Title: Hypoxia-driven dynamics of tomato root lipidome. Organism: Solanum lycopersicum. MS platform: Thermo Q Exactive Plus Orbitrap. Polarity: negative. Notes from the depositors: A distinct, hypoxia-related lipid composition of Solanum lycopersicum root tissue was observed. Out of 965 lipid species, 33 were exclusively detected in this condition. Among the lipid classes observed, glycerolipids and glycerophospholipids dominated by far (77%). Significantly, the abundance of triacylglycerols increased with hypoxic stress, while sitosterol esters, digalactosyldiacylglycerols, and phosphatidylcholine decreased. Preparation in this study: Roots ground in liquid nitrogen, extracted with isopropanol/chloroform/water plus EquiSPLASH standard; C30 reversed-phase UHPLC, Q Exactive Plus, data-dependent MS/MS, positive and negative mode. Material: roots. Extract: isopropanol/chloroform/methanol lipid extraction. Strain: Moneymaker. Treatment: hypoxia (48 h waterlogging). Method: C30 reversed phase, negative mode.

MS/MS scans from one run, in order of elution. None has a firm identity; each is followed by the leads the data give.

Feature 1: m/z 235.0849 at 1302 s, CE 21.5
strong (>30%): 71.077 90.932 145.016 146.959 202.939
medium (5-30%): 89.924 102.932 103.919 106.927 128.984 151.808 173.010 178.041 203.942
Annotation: Likely inorganic or metal-containing ion. This scan alone may not settle the call. Estimated probability 0.78.

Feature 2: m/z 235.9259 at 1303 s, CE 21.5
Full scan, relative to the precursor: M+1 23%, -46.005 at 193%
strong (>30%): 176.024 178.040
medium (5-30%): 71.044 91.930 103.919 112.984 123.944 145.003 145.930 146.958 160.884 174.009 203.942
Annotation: Likely inorganic or metal-containing ion. Estimated probability 0.80.

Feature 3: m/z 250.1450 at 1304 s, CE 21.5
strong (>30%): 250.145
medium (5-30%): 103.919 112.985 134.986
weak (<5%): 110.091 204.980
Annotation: Likely inorganic or metal-containing ion. This scan alone may not settle the call. Estimated probability 0.78.

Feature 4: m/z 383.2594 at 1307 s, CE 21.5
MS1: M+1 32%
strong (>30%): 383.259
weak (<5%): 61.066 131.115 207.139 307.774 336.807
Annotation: Best ion formula, uncertain: C25H35O3-.

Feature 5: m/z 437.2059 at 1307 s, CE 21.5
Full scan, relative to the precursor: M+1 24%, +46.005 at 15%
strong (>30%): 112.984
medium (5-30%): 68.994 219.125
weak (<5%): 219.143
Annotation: Best ion formula, uncertain: C23H30N2NaO5-. Another ion of the same compound would help confirm this.

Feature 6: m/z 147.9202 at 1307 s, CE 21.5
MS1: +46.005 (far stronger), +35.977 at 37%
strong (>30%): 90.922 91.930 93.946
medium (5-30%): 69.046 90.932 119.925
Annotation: Likely inorganic or metal-containing ion. Estimated probability 0.80.

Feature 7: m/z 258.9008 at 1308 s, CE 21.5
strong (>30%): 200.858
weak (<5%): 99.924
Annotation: Likely inorganic or metal-containing ion. This scan alone may not settle the call. Estimated probability 0.78.

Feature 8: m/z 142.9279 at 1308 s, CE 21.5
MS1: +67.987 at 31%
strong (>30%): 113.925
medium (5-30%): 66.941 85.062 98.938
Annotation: Likely inorganic or metal-containing ion. Estimated probability 0.65.
